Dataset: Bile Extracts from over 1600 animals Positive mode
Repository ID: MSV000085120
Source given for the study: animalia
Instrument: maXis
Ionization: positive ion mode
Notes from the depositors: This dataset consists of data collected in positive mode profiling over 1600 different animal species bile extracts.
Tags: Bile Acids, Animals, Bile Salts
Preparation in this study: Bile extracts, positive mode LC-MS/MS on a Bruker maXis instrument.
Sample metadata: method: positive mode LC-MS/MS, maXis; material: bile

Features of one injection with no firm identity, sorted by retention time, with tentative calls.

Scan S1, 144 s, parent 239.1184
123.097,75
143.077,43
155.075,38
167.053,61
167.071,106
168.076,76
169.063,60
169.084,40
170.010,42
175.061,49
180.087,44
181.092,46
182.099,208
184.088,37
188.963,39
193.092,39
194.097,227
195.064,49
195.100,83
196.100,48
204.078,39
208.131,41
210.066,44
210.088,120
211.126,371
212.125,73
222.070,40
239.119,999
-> Best ion formula, uncertain: C15H15N2O+.

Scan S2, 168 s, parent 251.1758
95.064,45
100.082,37
113.094,49
122.060,37 C7H8NO+
136.080,140
137.106,712 C8H13N2+
138.113,68
147.048,42
147.076,67
148.071,48
149.014,65
165.959,39
194.119,34 C11H16NO2+ loss of C3H7N
196.114,37
203.149,40
207.116,73
235.089,46
235.111,42
243.080,57
246.144,34
251.173,999
-> Best ion formula, uncertain: C14H23N2O2+. A better scan would help confirm this. Confidence 0.81.

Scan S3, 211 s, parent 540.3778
116.045,38
138.081,37
142.070,52
146.060,59 C9H8NO+
158.098,50 C11H12N+
173.095,57
183.153,53
184.143,45 C9H18N3O+
185.079,36
185.166,467 C10H21N2O+
186.165,43
197.128,77 C10H17N2O2+
213.160,342 C11H21N2O2+
214.170,43
215.142,999
216.136,108
229.099,61
229.156,457 C11H21N2O3+
230.143,68 C12H16N5+
230.167,108 C14H20N3+
238.082,40
263.138,100
264.141,42
317.142,44
324.133,36
328.227,65 C16H30N3O4+
394.157,37
421.076,50
-> Likely formula C27H49N5O6 ([M+H]+, ion C27H50N5O6+). A better scan would help confirm this. Confidence 0.76.

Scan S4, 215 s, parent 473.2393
163.097,55
165.041,56
167.161,57
175.117,114
177.034,63
183.122,83
198.078,58 C9H12NO4+
215.087,59 C17H11+
215.142,999
216.137,102
230.159,56
231.099,202 C9H15N2O5+
241.053,63
255.080,81
255.158,58
273.133,60
353.221,68
379.145,63
443.271,59
-> Likely formula C24H32N4O6 ([M+H]+, ion C24H33N4O6+). A better scan would help confirm this. Confidence 0.86.
Possible structures for C24H32N4O6 [M+H]+ (probability): 0.14 CC(C)C(NC(=O)C1CCCN1C(=O)C(Cc1ccccc1)NC(=O)C1CCC(=O)N1)C(=O)O (in silico) | 0.86 not listed

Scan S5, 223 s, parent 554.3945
112.090,45
129.108,48
165.073,50
169.137,52
175.035,42 C5H7N2O5+
181.079,45
185.167,217 C10H21N2O+
186.093,44 C12H12NO+
197.131,49
199.184,493
211.148,92 C16H19+
215.140,538 C10H19N2O3+
216.112,41
227.178,666
228.175,99 C16H22N+
229.156,999 C11H21N2O3+
230.163,111 C9H20N5O2+
231.093,64 C16H11N2+
236.117,57
248.082,82
255.061,50 C10H11N2O6+
280.085,67
282.204,45
295.124,46 C21H15N2+
297.116,51
456.177,46
551.278,55
552.246,42
-> Likely formula C28H51N5O6 ([M+H]+, ion C28H52N5O6+). Class: Polypeptides. A better scan would help confirm this. Confidence 0.82.

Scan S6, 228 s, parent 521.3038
98.101,33
99.062,35
140.099,26
175.151,34 C10H23S+
180.143,28
183.027,30
189.172,35
197.065,27 C10H13O2S+
216.100,36
217.149,38
219.100,26
244.096,33 C14H14NO3+
259.096,26 C15H15O4+
273.095,28 C16H17O2S+
294.968,30
302.082,33
307.189,39 C18H27O4+
350.153,31
359.221,28
382.263,37
395.289,31 C22H39N2O4+
396.284,375
397.285,78
397.305,74 C22H41N2O4+
414.158,26
439.325,26
485.177,31
521.305,999 precursor
-> Best ion formula, uncertain: C28H45N2O5S+. Another ion of the same compound would help confirm this. Confidence 0.75.

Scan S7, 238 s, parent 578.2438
121.100,93 C9H13+
126.027,576
145.102,91 C11H13+
157.100,100 C12H13+
185.135,163
199.149,194 C15H19+
208.065,670 C7H14NO4S+
209.060,83 C14H9O2+
210.150,89 C12H20NO2+
213.165,133 C16H21+
227.142,223 C16H19O+
255.209,111 C19H27+
269.192,93
319.243,195
335.236,126 C24H31O+
337.255,353
339.266,88 C24H35O+
353.247,999 C24H33O2+
354.245,264
355.254,145
378.193,87
451.216,98
452.225,98
462.272,171
463.272,83
478.235,94 C22H40NO6S2+
575.324,113
576.316,94
-> Best ion formula, uncertain: C26H44NO9S2+. Class: Steroids and steroid derivatives. Confidence 0.71.

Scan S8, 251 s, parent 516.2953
126.023,267 C2H8NO3S+
133.103,50 C10H13+
145.103,63
148.004,135
161.128,65
185.136,66 C11H21S+
199.158,50
208.010,48
208.064,999
209.065,135
209.132,97 C16H17+
210.061,87
211.144,93
213.132,50 C12H21OS+
213.166,182
227.132,63
235.173,78
239.188,59
248.102,72
255.218,101 C16H31S+
263.175,73
283.202,51
337.250,214 C24H33O+
371.265,50 C21H39O3S+
454.296,354 C25H44NO4S+ loss of CH2O3
455.298,110
462.272,133 C26H40NO4S+ loss of 3 H2O
463.274,63
-> Tentatively CC(CCC(=O)NCCS(=O)(=O)O)C1C(O)CC2C3C(O)CC4CC(O)CCC4(C)C3CCC21C (C26H45NO7S, [M+H]+). Class: Steroids and steroid derivatives. Confidence 0.55.
Possible structures for C26H45NO7S [M+H]+ (probability): 0.55 CC(CCC(=O)NCCS(=O)(=O)O)C1C(O)CC2C3C(O)CC4CC(O)CCC4(C)C3CCC21C | 0.04 Taurocholic acid, CC(CCC(=O)NCCS(=O)(=O)O)C1CCC2C3C(O)CC4CC(O)CCC4(C)C3CC(O)C12C | 0.41 not listed

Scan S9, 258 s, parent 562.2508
126.024,999 C2H8NO3S+
131.086,175 C10H11+
145.103,314 C11H13+
147.118,259 C11H15+
149.134,263 C11H17+
157.103,185 C12H13+
159.119,339 C12H15+
161.134,384 C12H17+
175.148,337 C13H19+
187.153,319 C11H23S+
189.131,182 C10H21OS+
189.163,162 C14H21+
199.150,356 C15H19+
201.165,619
203.147,151 C11H23OS+
208.064,362 C7H14NO4S+
211.150,245
213.165,249 C16H21+
215.181,295 C16H23+
227.184,168 C14H27S+
243.211,180 C18H27+
253.197,187
257.190,200 C18H25O+
337.247,155
339.263,592
464.281,403 C26H42NO4S+ loss of H2O4S
465.283,274 C26H41O7+ loss of H3NOS2
560.260,450
-> Likely formula C26H45NO9S2 ([M+H-H2O]+, ion C26H44NO8S2+). Class: Steroids and steroid derivatives. Confidence 0.89.
Possible structures for C26H45NO9S2 [M+H-H2O]+ (probability): 0.30 Taurochenodeoxycholic acid 3-sulfate, CC(CCC(=O)NCCS(=O)(=O)O)C1CCC2C3C(O)CC4CC(OS(=O)(=O)O)CCC4(C)C3CCC12C | 0.04 Taurochenodeoxycholic acid 7-sulfate, CC(CCC(=O)NCCS(=O)(=O)O)C1CCC2C3C(OS(=O)(=O)O)CC4CC(O)CCC4(C)C3CCC12C | 0.66 not listed

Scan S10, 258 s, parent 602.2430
126.022,70 C2H8NO3S+
148.005,529
148.054,90
149.132,67
161.134,124 C12H17+
208.064,56
229.147,66
464.239,60
464.291,72 C22H42NO9+
486.259,744
487.207,91
487.273,367
488.236,67
488.265,84
502.130,97
502.181,304
502.229,999
503.234,533
504.186,62
504.227,154
506.249,80
508.137,57
508.243,523
509.275,69
520.246,706 C24H42NO7S2+ loss of C2H3NaO2
521.243,218
522.210,139
543.233,59
-> [M+Na]+ of C26H45NO9S2; probably Taurochenodeoxycholic acid 3-sulfate, CC(CCC(=O)NCCS(=O)(=O)O)C1CCC2C3C(O)CC4CC(OS(=O)(=O)O)CCC4(C)C3CCC12C or a near isomer. Class: Steroids and steroid derivatives. Confidence 0.76.
Possible structures for C26H45NO9S2 [M+Na]+ (probability): 0.15 Taurochenodeoxycholic acid 3-sulfate, CC(CCC(=O)NCCS(=O)(=O)O)C1CCC2C3C(O)CC4CC(OS(=O)(=O)O)CCC4(C)C3CCC12C | 0.06 Taurochenodeoxycholic acid 7-sulfate, CC(CCC(=O)NCCS(=O)(=O)O)C1CCC2C3C(OS(=O)(=O)O)CC4CC(O)CCC4(C)C3CCC12C | 0.79 not listed

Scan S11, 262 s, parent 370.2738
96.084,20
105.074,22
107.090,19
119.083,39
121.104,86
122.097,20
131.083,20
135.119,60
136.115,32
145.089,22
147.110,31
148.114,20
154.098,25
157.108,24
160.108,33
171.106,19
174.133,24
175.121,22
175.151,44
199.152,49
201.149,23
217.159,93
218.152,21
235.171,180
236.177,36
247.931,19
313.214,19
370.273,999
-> Best ion formula, uncertain: C24H36NO2+.

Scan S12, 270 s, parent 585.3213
101.065,47
107.083,45
141.025,49
148.004,255
148.998,48
154.092,45
159.114,105
173.130,75
185.136,54
215.176,45
227.187,58
253.210,48
254.205,187
255.178,69 C18H23O+
255.214,353 C19H27+
256.208,78
319.245,74
337.248,144
339.263,45
353.235,47 C20H33O5+
355.262,999 C24H35O2+
356.193,53
356.264,245
373.272,97 C24H37O3+
486.253,149
487.228,98
487.266,109 C28H39O7+ loss of C2H10O4
558.017,65
-> [M+H]+ of C30H48O11; a weak lead is Cholic acid glucuronide, CC(CCC(=O)O)C1CCC2C3C(O)CC4CC(OC5OC(C(=O)O)C(O)C(O)C5O)CCC4(C)C3CC(O)C12C or something close to it. Class: Steroids and steroid derivatives. Confidence 0.50.

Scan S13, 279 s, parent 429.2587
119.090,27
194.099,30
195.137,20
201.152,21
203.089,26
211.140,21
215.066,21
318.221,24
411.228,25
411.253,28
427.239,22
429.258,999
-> Composition C24H38NaO5+; not identified further. A better scan would help confirm this.

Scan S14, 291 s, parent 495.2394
121.100,67
126.025,80
133.102,122 C10H13+
135.119,69 C10H15+
145.100,86
147.115,61
159.120,84 C9H19S+
161.137,74 C9H21S+
185.127,75
189.128,80
199.140,68
199.157,95
200.148,60
213.166,116
255.205,78
305.248,57
339.265,128 C22H36NaO+
356.286,70
357.254,77
357.284,131
395.260,63
397.272,999 C24H38NaO3+ loss of H2O4S
398.162,62
398.274,211
399.282,115
399.327,195
400.328,97
417.327,83
-> Best ion formula, uncertain: C24H40NaO7S+. Confidence 0.56.

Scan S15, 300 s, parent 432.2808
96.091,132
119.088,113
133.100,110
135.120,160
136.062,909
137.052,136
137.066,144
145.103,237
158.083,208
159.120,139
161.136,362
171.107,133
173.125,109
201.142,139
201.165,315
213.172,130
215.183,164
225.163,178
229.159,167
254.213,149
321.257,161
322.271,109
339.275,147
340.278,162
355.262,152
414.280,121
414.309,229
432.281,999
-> Best ion formula, uncertain: C24H40NaO5+. What was isolated is the M+1 isotope of that ion.

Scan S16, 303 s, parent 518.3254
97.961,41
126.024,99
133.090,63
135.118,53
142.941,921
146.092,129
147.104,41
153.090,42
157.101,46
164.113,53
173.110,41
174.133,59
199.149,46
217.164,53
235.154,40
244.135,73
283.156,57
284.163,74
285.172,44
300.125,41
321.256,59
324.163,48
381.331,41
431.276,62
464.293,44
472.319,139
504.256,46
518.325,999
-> Best ion formula, uncertain: C26H49NO7P+. A better scan would help confirm this.

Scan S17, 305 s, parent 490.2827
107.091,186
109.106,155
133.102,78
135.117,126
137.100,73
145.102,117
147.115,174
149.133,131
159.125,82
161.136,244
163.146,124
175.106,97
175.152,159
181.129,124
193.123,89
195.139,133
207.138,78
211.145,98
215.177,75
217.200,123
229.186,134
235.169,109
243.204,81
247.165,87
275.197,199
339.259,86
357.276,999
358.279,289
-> Composition C24H44NO7S+; not identified further.

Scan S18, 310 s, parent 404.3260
113.101,48
133.100,60 C10H13+
135.082,52 C9H11O+
175.117,64
184.122,46
211.114,51 C15H15O+
217.158,61 C15H21O+
264.931,48
266.269,47
329.287,52 C23H37O+ loss of CH5N3O
331.004,61
331.156,51
331.310,999 C22H39N2+ loss of C2H3NO2
332.313,279
343.320,72
358.315,387
359.270,61 C22H35N2O2+ loss of C2H7N
359.324,116
360.317,168
361.337,82
369.292,66 C24H37N2O+ loss of H2O + NH3
384.339,47
404.326,723 precursor
-> Likely formula C24H41N3O2 ([M+H]+, ion C24H42N3O2+). Class: Carboxylic acids and derivatives. A better scan would help confirm this. Confidence 0.90.
Possible structures for C24H41N3O2 [M+H]+ (probability): 0.18 CCCCCCCCC=CCCCCCCCC1NC(C(=O)O)Cc2[nH]cnc21 (in silico) | 0.82 not listed

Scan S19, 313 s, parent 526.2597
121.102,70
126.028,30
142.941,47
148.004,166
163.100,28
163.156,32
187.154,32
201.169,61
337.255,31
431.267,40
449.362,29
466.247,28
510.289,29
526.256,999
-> Small ions: 163.156 C6H19N4O+, 121.102 C9H13+. No confident formula. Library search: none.
